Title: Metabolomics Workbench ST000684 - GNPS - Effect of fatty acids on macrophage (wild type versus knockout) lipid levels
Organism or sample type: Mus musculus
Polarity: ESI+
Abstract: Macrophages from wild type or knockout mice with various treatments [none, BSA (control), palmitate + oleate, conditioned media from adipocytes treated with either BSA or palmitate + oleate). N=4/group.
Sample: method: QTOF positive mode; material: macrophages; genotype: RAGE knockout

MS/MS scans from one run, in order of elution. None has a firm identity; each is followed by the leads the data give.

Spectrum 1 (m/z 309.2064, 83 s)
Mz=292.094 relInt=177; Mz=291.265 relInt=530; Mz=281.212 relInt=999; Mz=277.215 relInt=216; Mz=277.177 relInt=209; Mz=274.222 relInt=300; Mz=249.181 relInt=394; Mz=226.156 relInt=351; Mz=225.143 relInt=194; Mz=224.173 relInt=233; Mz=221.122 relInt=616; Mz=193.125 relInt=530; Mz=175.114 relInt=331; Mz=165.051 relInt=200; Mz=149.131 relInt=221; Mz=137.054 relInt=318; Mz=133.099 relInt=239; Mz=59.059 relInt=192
Precursor loses CO to 281.212.

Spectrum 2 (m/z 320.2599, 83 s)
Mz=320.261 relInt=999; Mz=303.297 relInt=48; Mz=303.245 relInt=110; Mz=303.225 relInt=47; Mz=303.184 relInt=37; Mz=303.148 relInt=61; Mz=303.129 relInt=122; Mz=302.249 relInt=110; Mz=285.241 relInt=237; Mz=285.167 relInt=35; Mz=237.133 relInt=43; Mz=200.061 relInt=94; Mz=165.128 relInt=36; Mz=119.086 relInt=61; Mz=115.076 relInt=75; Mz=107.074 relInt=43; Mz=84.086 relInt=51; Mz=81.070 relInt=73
Precursor loses H2O to 302.249. By mass alone: 165.128 C11H17O+, 119.086 C9H11+, 115.076 C6H11O2+, 81.070 C6H9+.

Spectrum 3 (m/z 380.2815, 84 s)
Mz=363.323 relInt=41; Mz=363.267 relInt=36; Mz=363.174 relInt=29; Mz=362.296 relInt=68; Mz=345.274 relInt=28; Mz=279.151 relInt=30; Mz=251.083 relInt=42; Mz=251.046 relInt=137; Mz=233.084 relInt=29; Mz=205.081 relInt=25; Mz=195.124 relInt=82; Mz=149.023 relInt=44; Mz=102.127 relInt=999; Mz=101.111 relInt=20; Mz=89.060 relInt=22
By mass alone: 102.127 C6H16N+. Candidate ion formulas, none certain: C22H38NO4+, score 0.26.

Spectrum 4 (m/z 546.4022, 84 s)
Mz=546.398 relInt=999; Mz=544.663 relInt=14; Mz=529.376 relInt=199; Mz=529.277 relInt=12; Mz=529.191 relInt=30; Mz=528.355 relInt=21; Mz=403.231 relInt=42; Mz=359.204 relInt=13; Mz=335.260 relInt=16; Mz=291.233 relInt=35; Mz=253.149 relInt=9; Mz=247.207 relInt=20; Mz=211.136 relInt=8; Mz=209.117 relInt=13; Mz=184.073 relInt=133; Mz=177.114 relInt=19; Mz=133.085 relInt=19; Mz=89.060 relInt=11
Precursor loses NH3 to 529.376. By mass alone: 89.060 C4H9O2+.

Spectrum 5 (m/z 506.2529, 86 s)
Mz=506.252 relInt=197 ion=precursor; Mz=489.226 relInt=999 ion=C30H33O6+ (NH3 lost); Mz=383.149 relInt=50 ion=C22H23O6+ (C8H13N lost); Mz=369.169 relInt=116 ion=C22H25O5+ (C8H11NO lost); Mz=365.272 relInt=200; Mz=249.109 relInt=135; Mz=229.087 relInt=22; Mz=119.049 relInt=40 ion=C8H7O+; Mz=105.071 relInt=144 ion=C8H9+; Mz=104.105 relInt=24
Best ion formula, uncertain: C30H36NO6+.

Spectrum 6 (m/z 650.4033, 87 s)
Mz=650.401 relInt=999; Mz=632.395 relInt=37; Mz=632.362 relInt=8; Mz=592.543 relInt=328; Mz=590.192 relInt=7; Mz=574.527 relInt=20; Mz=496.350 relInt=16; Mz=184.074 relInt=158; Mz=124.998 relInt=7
Best ion formula, uncertain: C32H61NO10P+.

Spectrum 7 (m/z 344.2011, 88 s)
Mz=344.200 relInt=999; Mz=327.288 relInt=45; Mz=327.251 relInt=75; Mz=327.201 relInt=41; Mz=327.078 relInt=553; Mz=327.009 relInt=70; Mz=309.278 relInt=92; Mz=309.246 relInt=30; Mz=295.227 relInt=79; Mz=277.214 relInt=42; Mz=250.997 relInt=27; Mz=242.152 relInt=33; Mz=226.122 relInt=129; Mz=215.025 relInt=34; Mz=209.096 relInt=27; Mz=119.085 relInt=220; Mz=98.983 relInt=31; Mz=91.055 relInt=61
By mass alone: 119.085 C9H11+, 91.055 C7H7+.

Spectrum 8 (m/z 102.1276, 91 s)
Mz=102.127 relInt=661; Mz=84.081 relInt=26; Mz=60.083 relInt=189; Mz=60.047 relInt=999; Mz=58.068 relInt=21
Best ion formula, uncertain: C6H16N+.

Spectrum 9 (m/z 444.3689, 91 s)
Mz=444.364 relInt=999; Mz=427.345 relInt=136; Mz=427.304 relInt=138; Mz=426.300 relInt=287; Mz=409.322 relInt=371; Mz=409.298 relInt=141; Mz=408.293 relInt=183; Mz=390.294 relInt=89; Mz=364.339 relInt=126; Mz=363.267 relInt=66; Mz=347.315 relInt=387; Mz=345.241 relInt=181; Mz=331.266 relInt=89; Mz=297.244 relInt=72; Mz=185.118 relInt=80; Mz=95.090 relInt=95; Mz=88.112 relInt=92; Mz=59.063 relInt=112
By mass alone: 88.112 C5H14N+.

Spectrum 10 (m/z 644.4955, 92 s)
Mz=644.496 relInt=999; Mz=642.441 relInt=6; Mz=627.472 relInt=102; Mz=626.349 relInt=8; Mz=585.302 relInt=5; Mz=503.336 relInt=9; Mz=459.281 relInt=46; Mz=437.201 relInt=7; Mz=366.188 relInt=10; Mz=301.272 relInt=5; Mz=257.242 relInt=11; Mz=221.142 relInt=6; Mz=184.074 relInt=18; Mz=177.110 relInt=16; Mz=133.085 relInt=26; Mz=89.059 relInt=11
Best ion formula, uncertain: C32H70NO11+. The call may need more than this one scan.

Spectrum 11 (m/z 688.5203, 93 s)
Mz=688.522 relInt=999 ion=precursor; Mz=671.493 relInt=129 ion=C34H71O12+ (NH3 lost); Mz=670.406 relInt=7; Mz=670.363 relInt=8; Mz=653.483 relInt=6 ion=C34H69O11+ (H2O + NH3 lost); Mz=653.445 relInt=12; Mz=505.319 relInt=8; Mz=503.308 relInt=19 ion=C22H47O12+ (C12H27N lost); Mz=483.353 relInt=7 ion=C24H51O9+; Mz=411.315 relInt=8; Mz=397.229 relInt=11; Mz=309.198 relInt=8; Mz=257.246 relInt=9; Mz=221.140 relInt=7 ion=C10H21O5+; Mz=184.073 relInt=27 ion=C9H12O4+•; Mz=177.113 relInt=11 ion=C8H17O4+; Mz=133.085 relInt=20 ion=C6H13O3+; Mz=89.060 relInt=7 ion=C4H9O2+
Ion C34H74NO12+, likely [M+NH4]+ of C34H70O12; structure open.
Possible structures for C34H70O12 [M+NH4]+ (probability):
  0.45 CCCCCCCCCCCCOCCOCCOCCOCCOCCOCCOCCOCCOCCOCCOCCO
  0.55 something else

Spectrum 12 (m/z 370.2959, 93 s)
Mz=370.296 relInt=999 ion=precursor; Mz=353.330 relInt=133; Mz=353.312 relInt=106; Mz=353.293 relInt=117; Mz=353.269 relInt=298 ion=C21H37O4+ (NH3 lost); Mz=352.318 relInt=152; Mz=335.290 relInt=162; Mz=321.256 relInt=48; Mz=321.236 relInt=84; Mz=311.175 relInt=47; Mz=227.129 relInt=748 ion=C12H19O4+ (C9H21N lost); Mz=165.089 relInt=211; Mz=135.120 relInt=70; Mz=133.085 relInt=72; Mz=121.064 relInt=195 ion=C8H9O+; Mz=89.062 relInt=95; Mz=71.086 relInt=68 ion=C5H11+; Mz=57.073 relInt=48
Best ion formula, uncertain: C21H40NO4+. The call may need more than this one scan.

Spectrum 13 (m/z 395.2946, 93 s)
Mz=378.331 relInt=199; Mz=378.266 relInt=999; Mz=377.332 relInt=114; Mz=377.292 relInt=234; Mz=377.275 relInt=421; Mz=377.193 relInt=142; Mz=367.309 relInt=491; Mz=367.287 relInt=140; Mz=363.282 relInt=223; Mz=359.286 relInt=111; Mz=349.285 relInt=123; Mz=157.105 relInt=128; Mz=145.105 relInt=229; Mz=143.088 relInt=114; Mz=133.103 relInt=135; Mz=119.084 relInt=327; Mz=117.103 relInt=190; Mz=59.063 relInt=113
By mass alone: 117.103 C5H13N2O+.

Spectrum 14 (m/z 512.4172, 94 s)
Mz=512.416 relInt=999 ion=precursor; Mz=502.361 relInt=11; Mz=495.395 relInt=169; Mz=495.322 relInt=11; Mz=495.253 relInt=11; Mz=477.389 relInt=25; Mz=477.241 relInt=14; Mz=453.284 relInt=10; Mz=452.283 relInt=21; Mz=327.300 relInt=46; Mz=327.201 relInt=290 ion=C14H31O8+ (C12H27N lost); Mz=239.151 relInt=28; Mz=221.139 relInt=12 ion=C10H21O5+; Mz=184.085 relInt=20; Mz=177.113 relInt=43 ion=C8H17O4+; Mz=133.087 relInt=81 ion=C6H13O3+; Mz=89.060 relInt=23 ion=C4H9O2+; Mz=59.063 relInt=9
Best ion formula, uncertain: C26H58NO8+. This scan alone may not settle the call.
Possible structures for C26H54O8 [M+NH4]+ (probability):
  0.41 Dodecylheptaglycol, CCCCCCCCCCCCOCCOCCOCCOCCOCCOCCOCCO
  0.59 something else

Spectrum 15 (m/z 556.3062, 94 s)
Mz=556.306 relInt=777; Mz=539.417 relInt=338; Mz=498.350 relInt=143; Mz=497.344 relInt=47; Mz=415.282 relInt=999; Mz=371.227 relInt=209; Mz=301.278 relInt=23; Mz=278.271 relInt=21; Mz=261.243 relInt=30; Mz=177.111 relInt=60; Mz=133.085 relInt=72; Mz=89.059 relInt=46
Best ion formula, uncertain: C28H47NO8P+.

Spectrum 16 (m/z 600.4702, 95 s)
Mz=600.467 relInt=999 ion=precursor; Mz=583.440 relInt=137 ion=C30H63O10+ (NH3 lost); Mz=540.320 relInt=9; Mz=539.407 relInt=5; Mz=518.323 relInt=77; Mz=459.246 relInt=35; Mz=437.208 relInt=15; Mz=415.254 relInt=64 ion=C18H39O10+ (C12H27N lost); Mz=301.271 relInt=15; Mz=265.167 relInt=7; Mz=257.248 relInt=16 ion=C16H33O2+; Mz=221.133 relInt=7 ion=C17H17+; Mz=177.111 relInt=23 ion=C8H17O4+; Mz=133.085 relInt=31 ion=C6H13O3+; Mz=89.061 relInt=18 ion=C4H9O2+
[M+NH4]+ of C30H62O10; a weak lead is Polidocanol, CCCCCCCCCCCCOCCOCCOCCOCCOCCOCCOCCOCCOCCO or something close to it. Likely class: Organooxygen compounds.
Possible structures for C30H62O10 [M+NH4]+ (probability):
  0.64 Polidocanol, CCCCCCCCCCCCOCCOCCOCCOCCOCCOCCOCCOCCOCCO
  0.03 CCCCCCCCCCC(C)OCCOCCOCCOCCOCCOCCOCCOCCOCCO (in silico)
  0.33 something else

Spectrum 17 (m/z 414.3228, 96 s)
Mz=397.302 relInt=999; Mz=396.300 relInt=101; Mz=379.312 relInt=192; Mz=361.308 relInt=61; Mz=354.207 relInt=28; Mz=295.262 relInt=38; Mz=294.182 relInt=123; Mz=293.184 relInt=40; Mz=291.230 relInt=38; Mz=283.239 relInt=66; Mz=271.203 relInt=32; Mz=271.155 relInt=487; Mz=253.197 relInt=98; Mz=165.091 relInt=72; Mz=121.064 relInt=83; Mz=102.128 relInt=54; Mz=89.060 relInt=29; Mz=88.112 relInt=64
By mass alone: 102.128 C6H16N+, 88.112 C5H14N+.

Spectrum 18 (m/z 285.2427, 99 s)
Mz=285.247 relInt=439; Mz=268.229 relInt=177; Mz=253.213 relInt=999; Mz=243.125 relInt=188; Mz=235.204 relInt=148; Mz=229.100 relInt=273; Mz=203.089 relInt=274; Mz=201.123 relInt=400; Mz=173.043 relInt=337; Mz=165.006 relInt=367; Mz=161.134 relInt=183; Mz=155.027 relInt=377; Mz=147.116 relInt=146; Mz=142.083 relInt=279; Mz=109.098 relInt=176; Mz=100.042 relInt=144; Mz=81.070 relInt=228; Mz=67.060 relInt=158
Best ion formula, uncertain: C17H33O3+.

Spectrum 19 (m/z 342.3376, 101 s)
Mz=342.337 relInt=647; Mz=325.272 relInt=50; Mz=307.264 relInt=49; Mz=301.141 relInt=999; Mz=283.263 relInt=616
The ion is C21H44NO2+.

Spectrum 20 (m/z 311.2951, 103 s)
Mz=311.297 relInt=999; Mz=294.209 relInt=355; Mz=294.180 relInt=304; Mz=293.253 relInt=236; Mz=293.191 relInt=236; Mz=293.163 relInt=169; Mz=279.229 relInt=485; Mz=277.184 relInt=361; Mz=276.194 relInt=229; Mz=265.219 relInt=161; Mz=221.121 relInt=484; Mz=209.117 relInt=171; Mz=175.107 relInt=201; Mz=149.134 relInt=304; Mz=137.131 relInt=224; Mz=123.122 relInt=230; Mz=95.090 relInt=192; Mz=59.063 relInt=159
Not annotated.

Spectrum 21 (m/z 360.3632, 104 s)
Mz=360.363 relInt=999 ion=precursor; Mz=343.157 relInt=40; Mz=325.274 relInt=17; Mz=307.266 relInt=5; Mz=301.141 relInt=42; Mz=293.246 relInt=7; Mz=279.226 relInt=8; Mz=268.299 relInt=57 ion=C18H38N+ (C7H8 lost); Mz=265.252 relInt=8; Mz=242.283 relInt=15 ion=C16H36N+ (C9H10 lost); Mz=240.268 relInt=57 ion=C16H34N+ (C9H12 lost); Mz=163.074 relInt=139; Mz=119.085 relInt=142 ion=C9H11+; Mz=105.033 relInt=29; Mz=91.054 relInt=27 ion=C7H7+; Mz=58.067 relInt=10
Best ion formula, uncertain: C25H46N+.
Possible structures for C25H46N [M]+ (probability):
  0.45 (4-ethylphenyl)methyl-dimethyl-tetradecylazanium, CCCCCCCCCCCCCC[N+](C)(C)Cc1ccc(CC)cc1
  0.55 something else

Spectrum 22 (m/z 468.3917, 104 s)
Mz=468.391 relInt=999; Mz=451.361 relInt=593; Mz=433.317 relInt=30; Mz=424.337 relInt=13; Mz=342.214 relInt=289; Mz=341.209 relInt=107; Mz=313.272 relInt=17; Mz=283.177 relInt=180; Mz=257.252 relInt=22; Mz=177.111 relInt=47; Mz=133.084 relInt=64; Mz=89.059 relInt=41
Best ion formula, uncertain: C24H54NO7+. The call may need more than this one scan.

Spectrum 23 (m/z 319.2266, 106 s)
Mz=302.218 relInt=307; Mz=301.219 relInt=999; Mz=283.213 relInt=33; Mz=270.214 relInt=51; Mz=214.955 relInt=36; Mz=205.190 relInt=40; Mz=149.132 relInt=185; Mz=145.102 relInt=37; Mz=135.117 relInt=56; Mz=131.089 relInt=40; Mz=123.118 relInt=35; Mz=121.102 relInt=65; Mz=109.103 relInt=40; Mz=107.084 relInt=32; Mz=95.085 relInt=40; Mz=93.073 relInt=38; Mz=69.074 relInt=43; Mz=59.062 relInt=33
By mass alone: 149.132 C11H17+, 135.117 C10H15+, 121.102 C9H13+.

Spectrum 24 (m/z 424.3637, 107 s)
Mz=424.364 relInt=818 ion=precursor; Mz=407.337 relInt=999 ion=C22H47O6+ (NH3 lost); Mz=407.267 relInt=245; Mz=279.158 relInt=21; Mz=257.246 relInt=24; Mz=239.149 relInt=249 ion=C10H23O6+ (C12H27N lost); Mz=177.112 relInt=34; Mz=167.037 relInt=21; Mz=155.009 relInt=53; Mz=149.023 relInt=170; Mz=133.086 relInt=105; Mz=89.061 relInt=82
[M+NH4]+ of C22H46O6; a weak lead is Laureth-5, CCCCCCCCCCCCOCCOCCOCCOCCOCCO or something close to it.
Possible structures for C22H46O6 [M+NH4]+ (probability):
  0.52 Laureth-5, CCCCCCCCCCCCOCCOCCOCCOCCOCCO
  0.04 CCCCCCCCCCC(C)OCCOCCOCCOCCOCCO
  0.44 something else

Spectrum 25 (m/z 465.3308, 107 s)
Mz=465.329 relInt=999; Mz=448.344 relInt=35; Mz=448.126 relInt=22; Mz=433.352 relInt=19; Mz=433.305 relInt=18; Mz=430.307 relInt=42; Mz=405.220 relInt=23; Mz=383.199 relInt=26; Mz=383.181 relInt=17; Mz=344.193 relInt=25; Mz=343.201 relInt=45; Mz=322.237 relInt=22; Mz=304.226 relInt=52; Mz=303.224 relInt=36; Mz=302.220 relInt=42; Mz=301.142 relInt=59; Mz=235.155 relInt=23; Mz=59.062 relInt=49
Precursor loses CH4O to 433.305.
